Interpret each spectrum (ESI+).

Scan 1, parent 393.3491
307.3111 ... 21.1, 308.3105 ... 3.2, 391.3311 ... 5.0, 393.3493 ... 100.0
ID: Tentative composition C24H45N2O2+. Retention time: 438 s.
Assigned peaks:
  307.3111 = C20H39N2+ (loss of C4H6O2)
  393.3493 = C24H45N2O2+ (precursor)

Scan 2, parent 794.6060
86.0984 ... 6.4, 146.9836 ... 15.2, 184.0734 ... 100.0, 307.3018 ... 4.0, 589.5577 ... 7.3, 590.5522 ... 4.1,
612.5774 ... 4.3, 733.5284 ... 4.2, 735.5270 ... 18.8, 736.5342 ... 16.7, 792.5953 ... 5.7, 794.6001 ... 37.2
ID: Ion C46H85NO7P+, likely [M+H]+ of C46H84NO7P; structure open. Class: Glycerophospholipids. A better scan would help confirm this. Retention time: 592 s.
Assigned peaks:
  184.0734 = C5H15NO4P+
  307.3018 = C21H39O+
  589.5577 = C39H73O3+
  590.5522 = C38H72NO3+
  612.5774 = C41H74NO2+
  736.5342 = C42H75NO7P+ (loss of C4H10)

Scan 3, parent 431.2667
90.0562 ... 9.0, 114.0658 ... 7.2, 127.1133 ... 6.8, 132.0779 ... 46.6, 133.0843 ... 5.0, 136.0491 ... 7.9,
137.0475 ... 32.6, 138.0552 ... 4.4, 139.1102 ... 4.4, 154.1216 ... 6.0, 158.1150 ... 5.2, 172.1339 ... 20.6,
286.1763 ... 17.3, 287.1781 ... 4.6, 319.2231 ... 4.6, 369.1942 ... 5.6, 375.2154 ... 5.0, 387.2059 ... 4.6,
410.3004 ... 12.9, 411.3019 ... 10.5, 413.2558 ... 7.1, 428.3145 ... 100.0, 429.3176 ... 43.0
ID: By mass alone: 127.1133 C8H15O+, 114.0658 C4H8N3O+, 90.0562 C3H8NO2+. Retention time: 332 s.

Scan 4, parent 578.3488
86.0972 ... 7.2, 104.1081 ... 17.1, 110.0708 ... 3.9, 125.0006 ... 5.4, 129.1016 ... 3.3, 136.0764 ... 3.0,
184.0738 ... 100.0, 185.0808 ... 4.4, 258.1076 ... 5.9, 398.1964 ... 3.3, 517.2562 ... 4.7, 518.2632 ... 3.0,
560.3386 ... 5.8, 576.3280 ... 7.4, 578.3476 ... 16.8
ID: Likely the lipid PC 20:2;O (C28H52NO9P, [M+H]+). Retention time: 340 s.
Assigned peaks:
  86.0972 = C5H12N+
  104.1081 = C5H14NO+
  125.0006 = C2H6O4P+
  184.0738 = C5H15NO4P+
  185.0808 = C9H13O4+
  560.3386 = C28H51NO8P+ (loss of H2O)
  578.3476 = C28H53NO9P+ (precursor)

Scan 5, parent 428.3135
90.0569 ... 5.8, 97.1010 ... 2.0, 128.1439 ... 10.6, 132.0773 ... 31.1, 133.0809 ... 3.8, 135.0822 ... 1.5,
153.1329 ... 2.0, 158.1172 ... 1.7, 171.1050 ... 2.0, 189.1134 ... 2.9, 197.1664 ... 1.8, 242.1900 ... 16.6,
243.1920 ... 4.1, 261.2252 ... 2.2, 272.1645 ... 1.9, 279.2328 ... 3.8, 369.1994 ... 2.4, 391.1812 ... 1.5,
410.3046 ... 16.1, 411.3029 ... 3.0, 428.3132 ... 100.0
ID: Mass differences fit H2O to 410.3046. Tentative formulas, best first: C22H42N3O5+ (61% of fragment height). The first would be C22H41N3O5 as [M+H]+. If C22H42N3O5+: fragment formulas: 410.3046 C22H40N3O4+, 279.2328 C18H31O2+, 197.1664 C11H21N2O+, 189.1134 C9H17O4+, 132.0773 C4H10N3O2+, 128.1439 C8H18N+, 97.1010 C7H13+. Retention time: 335 s.

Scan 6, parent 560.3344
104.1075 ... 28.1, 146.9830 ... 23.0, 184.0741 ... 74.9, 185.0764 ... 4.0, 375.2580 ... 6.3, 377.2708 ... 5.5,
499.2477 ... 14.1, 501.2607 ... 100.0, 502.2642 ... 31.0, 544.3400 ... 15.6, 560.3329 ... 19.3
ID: Ion C26H52NNaO8P+, likely [M+Na]+ of C26H52NO8P; structure open. Class: Glycerophospholipids. Retention time: 359 s.
Assigned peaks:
  104.1075 = C5H14NO+
  146.9830 = C2H5NaO4P+
  377.2708 = C23H37O4+
  501.2607 = C23H43NaO8P+ (loss of C3H9N)
  560.3329 = C26H52NNaO8P+ (precursor)

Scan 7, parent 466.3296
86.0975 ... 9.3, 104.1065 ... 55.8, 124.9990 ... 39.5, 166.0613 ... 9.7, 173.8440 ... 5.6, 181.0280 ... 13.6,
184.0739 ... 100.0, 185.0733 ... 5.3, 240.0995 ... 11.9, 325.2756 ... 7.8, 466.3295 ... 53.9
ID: A weak lead: LPC O-15:1, C23H48NO6P, [M+H]+. Retention time: 410 s.
Assigned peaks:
  86.0975 = C5H12N+
  104.1065 = C5H14NO+
  181.0280 = C5H10O5P+
  184.0739 = C5H15NO4P+
  240.0995 = C8H19NO5P+
  325.2756 = C20H37O3+
  466.3295 = C23H49NO6P+ (precursor)

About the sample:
Source given for the study: food metagenome
Acquired on: maXis
Sample metadata: material: beef; method: C18 reversed-phase UHPLC, maXis Impact, positive mode; extract: ethanol
Project: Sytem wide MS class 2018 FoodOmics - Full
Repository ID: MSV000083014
